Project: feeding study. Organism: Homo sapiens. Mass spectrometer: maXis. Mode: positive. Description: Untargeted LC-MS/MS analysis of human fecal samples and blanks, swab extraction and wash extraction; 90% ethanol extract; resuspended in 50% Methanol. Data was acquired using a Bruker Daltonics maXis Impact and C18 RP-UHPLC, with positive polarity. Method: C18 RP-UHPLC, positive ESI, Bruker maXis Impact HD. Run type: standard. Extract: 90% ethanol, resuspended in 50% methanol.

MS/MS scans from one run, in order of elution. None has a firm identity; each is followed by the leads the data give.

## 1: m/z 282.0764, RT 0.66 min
strong (>30%): 210.055 [C13H8NO2+] 238.087 [C15H12NO2+]
medium (5-30%): 182.059 [C12H8NO+] 210.091 [C14H12NO+] 239.089 282.077 [precursor]
weak (<5%): 95.086 113.059 123.079 167.067 182.096 183.060 194.058 195.069 197.137 211.060 211.098 212.058 221.118 223.062 240.097
Annotation: C16H12NO4+; most likely C16H11NO4 as [M+H]+. No structure assigned.

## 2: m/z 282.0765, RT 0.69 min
strong (>30%): 210.055 [C13H8NO2+] 238.087 [C15H12NO2+]
medium (5-30%): 182.060 [C12H8NO+] 210.092 [C14H12NO+] 211.059 239.091 282.076 [precursor]
weak (<5%): 183.063 194.058 195.069 211.094 223.067 240.093
Annotation: C16H12NO4+; most likely C16H11NO4 as [M+H]+. No structure assigned.

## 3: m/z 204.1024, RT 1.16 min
strong (>30%): 176.108 [C11H14NO+]
medium (5-30%): 148.076 [C9H10NO+] 177.110 204.104 [precursor]
weak (<5%): 132.083 133.090 149.033 174.091
Annotation: Best ion formula, uncertain: C12H14NO2+.
Ranked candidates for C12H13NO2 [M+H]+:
  1-ethyl-5-hydroxy-2-methylindole-3-carbaldehyde, CCn1c(C)c(C=O)c2cc(O)ccc21 (30%)
  other (70%)

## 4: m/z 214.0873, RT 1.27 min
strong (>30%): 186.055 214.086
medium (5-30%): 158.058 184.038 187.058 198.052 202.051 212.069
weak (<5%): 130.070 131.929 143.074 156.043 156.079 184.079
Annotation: Mass differences fit C2H4 to 186.055. Candidate ion formulas, none certain: C13H12NO2+, score 0.86. Under C13H12NO2+: assigned ions: 186.055 C11H8NO2+, 184.038 C11H6NO2+, 156.043 C10H6NO+. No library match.

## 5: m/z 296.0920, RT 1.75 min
strong (>30%): 236.071 [C15H10NO2+] 296.092 [precursor]
medium (5-30%): 168.084 268.059 [C15H10NO4+]
weak (<5%): 116.987 124.989 200.071 [C12H10NO2+] 208.038 226.051 [C13H8NO3+] 237.076 238.083 240.063 268.097 [C16H14NO3+]
Annotation: Best ion formula, uncertain: C17H14NO4+.

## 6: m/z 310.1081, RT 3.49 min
strong (>30%): 238.087 [C15H12NO2+] 310.108 [precursor]
medium (5-30%): 182.060 [C12H8NO+] 210.056 [C13H8NO2+] 210.092 [C14H12NO+] 239.089 282.077 [C16H12NO4+]
weak (<5%): 183.068 211.058 211.096 240.091 283.076
Annotation: Best ion formula, uncertain: C18H16NO4+.

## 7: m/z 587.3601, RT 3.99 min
strong (>30%): 177.127 [C12H17O+ (piece *Cc1cc(C)c(O)c(C(C)(C)C)c1)]
medium (5-30%): 87.044 [C4H7O2+] 121.064 123.041 156.014 157.015 [C6H5O5+] 161.060 [C10H9O2+] 163.076 [C10H11O2+] 178.128 197.081 207.102 [C12H15O3+] 209.079 217.123 [C14H17O2+] 219.140 [C14H19O2+ (piece *C(=O)CCc1cc(C)c(O)c(C(C)(C)C)c1)] 255.113 263.166 [C16H23O3+ (piece *CCOC(=O)CCc1cc(C)c(O)c(C(C)(C)C)c1)] 264.170 279.122 [C15H19O5+] 283.114 [C21H15O+] 297.139 311.145 [C23H19O+] 329.152 339.146 [C17H23O7+] 341.118 341.161 [C17H25O7+] 345.152 [C16H25O8+] 558.019 585.290
Annotation: Likely Cc1cc(CCC(=O)OCCOCCOCCOC(=O)CCc2cc(C)c(O)c(C(C)(C)C)c2)cc(C(C)(C)C)c1O (C34H50O8, [M+H]+). This scan alone may not settle the call.
Ranked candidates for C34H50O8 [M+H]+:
  Cc1cc(CCC(=O)OCCOCCOCCOC(=O)CCc2cc(C)c(O)c(C(C)(C)C)c2)cc(C(C)(C)C)c1O (73%)
  other (27%)

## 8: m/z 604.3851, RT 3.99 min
strong (>30%): 163.077 [C10H11O2+] 177.128 [C12H17O+] 197.078 207.100 [C12H15O3+] 209.078 223.095 [C12H15O4+] 263.162 [C16H23O3+]
medium (5-30%): 73.031 133.088 137.059 156.007 164.076 195.101 237.107 264.167 271.117 [C13H19O6+] 277.150 285.137 295.110 [C22H15O+] 295.161 297.099 [C14H17O7+] 297.132 [C15H21O6+] 311.144 [C23H19O+] 329.161 [C16H25O7+] 341.148 345.152 [C16H25O8+] 357.151 [C17H25O8+] 371.170 [C18H27O8+]
Annotation: Best ion formula, uncertain: C34H54NO8+.

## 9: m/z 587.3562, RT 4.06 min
strong (>30%): 177.128 [C12H17O+ (piece *Cc1cc(C)c(O)c(C(C)(C)C)c1)] 207.102 [C12H15O3+]
medium (5-30%): 87.044 [C4H7O2+] 121.064 133.087 137.058 139.007 163.077 [C10H11O2+] 178.131 181.085 197.080 208.105 209.080 217.122 [C14H17O2+] 219.142 255.122 263.164 [C16H23O3+ (piece *CCOC(=O)CCc1cc(C)c(O)c(C(C)(C)C)c1)] 264.169 271.114 [C20H15O+] 325.125 325.162 [C17H25O6+] 327.141 [C16H23O7+] 329.156 [C16H25O7+] 341.156 343.174 [C17H27O7+] 357.154 [C17H25O8+] 558.017
weak (<5%): 279.119 [C22H15+]
Annotation: Likely Cc1cc(CCC(=O)OCCOCCOCCOC(=O)CCc2cc(C)c(O)c(C(C)(C)C)c2)cc(C(C)(C)C)c1O (C34H50O8, [M+H]+). This scan alone may not settle the call.
Ranked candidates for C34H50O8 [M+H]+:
  Cc1cc(CCC(=O)OCCOCCOCCOC(=O)CCc2cc(C)c(O)c(C(C)(C)C)c2)cc(C(C)(C)C)c1O (73%)
  other (27%)

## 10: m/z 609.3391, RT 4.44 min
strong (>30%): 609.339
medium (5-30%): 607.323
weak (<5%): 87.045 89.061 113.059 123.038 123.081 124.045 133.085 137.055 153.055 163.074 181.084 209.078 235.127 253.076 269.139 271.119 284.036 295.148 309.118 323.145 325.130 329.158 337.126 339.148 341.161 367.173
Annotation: By mass alone: 89.061 C4H9O2+, 87.045 C4H7O2+. Often a marker: 89.061 (polyethylene glycol unit); isomers are possible. No confident formula. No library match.

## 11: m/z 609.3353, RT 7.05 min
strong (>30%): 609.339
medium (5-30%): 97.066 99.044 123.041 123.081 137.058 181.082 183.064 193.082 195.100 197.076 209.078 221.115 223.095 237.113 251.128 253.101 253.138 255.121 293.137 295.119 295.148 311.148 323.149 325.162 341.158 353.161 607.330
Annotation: No confident formula. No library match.

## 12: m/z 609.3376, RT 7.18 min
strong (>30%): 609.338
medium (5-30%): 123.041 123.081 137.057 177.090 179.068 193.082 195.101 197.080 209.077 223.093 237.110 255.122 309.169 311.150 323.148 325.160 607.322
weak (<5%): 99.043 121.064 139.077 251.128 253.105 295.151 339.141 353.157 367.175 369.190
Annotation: Candidate ion formulas, none certain: C31H49N2O10+, score 0.08. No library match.

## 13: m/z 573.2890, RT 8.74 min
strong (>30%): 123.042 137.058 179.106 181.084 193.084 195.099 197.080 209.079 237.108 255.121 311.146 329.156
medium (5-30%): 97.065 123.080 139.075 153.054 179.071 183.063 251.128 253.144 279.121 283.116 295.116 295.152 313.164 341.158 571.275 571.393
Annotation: Candidate ion formulas, none certain: C26H46NaO12+, score 0.12. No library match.

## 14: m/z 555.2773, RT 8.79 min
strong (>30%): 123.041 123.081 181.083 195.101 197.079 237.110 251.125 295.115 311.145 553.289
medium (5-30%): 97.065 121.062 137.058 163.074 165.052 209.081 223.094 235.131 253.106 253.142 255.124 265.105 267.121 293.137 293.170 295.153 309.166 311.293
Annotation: Candidate ion formulas, none certain: C26H44NaO11+, score 0.09. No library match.

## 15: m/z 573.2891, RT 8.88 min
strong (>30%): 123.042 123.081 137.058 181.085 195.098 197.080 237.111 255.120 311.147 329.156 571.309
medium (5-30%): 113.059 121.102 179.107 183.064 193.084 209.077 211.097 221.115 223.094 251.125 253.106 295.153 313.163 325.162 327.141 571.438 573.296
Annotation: Candidate ion formulas, none certain: C26H46NaO12+, score 0.10. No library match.

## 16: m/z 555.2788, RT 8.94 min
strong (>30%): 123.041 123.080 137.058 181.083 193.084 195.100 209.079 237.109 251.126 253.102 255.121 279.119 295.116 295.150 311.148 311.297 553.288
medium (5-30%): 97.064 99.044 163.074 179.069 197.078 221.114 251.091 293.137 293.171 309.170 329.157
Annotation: Candidate ion formulas, none certain: C26H44NaO11+, score 0.11. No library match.

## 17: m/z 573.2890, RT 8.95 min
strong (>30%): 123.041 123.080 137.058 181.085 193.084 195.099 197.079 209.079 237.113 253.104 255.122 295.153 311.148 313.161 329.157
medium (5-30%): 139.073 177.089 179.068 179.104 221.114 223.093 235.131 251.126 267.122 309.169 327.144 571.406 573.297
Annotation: Candidate ion formulas, none certain: C26H46NaO12+, score 0.11. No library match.

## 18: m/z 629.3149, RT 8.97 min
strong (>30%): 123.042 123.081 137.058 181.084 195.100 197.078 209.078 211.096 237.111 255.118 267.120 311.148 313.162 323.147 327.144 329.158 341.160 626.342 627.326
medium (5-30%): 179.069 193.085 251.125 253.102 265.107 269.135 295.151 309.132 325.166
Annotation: Candidate ion formulas, none certain: C29H50NaO13+, score 0.08. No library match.

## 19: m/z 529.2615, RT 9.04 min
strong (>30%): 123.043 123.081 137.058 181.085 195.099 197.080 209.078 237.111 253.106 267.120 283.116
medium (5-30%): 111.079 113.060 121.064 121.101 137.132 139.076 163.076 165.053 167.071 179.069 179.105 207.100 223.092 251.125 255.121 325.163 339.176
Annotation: Candidate ion formulas, none certain: C24H42NaO11+, score 0.13. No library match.
